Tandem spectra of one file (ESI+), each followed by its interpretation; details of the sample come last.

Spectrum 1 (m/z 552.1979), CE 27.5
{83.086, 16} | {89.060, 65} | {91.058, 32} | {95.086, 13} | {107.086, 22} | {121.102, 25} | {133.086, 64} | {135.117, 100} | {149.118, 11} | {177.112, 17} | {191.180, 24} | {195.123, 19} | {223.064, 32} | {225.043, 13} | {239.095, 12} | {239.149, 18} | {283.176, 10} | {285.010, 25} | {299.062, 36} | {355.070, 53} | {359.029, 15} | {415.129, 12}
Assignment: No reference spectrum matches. No formula scored well. Low-mass fragments fit 149.118 C7H17O3+, 133.086 C6H13O3+, 107.086 C8H11+, 95.086 C7H11+, 89.060 C4H9O2+, 83.086 C6H11+. The spectrum may be mixed. Eluted at 415 s.

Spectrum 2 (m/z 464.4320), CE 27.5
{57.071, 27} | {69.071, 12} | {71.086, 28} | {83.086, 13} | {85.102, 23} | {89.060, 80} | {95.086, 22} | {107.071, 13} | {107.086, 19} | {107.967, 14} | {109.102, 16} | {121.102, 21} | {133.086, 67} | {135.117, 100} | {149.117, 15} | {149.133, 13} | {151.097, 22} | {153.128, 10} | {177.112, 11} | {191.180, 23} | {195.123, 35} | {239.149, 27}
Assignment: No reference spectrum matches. No formula scored well. Low-mass fragments fit 149.133 C11H17+, 133.086 C6H13O3+, 109.102 C8H13+, 107.086 C8H11+, 107.071 C4H11O3+, 95.086 C7H11+, 89.060 C4H9O2+, 85.102 C6H13+, 83.086 C6H11+, 71.086 C5H11+, 69.071 C5H9+, 57.071 C4H9+. The spectrum may be mixed. Eluted at 417 s.

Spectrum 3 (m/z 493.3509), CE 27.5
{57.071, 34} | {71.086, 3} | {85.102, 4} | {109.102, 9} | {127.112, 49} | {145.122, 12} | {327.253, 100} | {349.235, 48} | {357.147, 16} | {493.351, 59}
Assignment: Best ion formula, uncertain: C27H50NaO6+. Eluted at 417 s.
Peak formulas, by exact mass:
57.071: C4H9+
109.102: C8H13+
127.112: C8H15O+
145.122: C8H17O2+
327.253: C17H36NaO4+
493.351: precursor

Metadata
Organism: Homo sapiens
Mass spectrometer: Thermo Q Exactive Orbitrap
Study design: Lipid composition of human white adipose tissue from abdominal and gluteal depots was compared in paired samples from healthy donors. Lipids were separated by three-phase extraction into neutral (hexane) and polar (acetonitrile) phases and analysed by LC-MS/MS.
Sample: material: adipose tissue; clinical group: healthy; extract: hexane phase (neutral lipids); extraction phase: HEX; chromatography: Reversed phase; Thermo Accucore C18 (150 x 2.1mm,2.6um)
Title: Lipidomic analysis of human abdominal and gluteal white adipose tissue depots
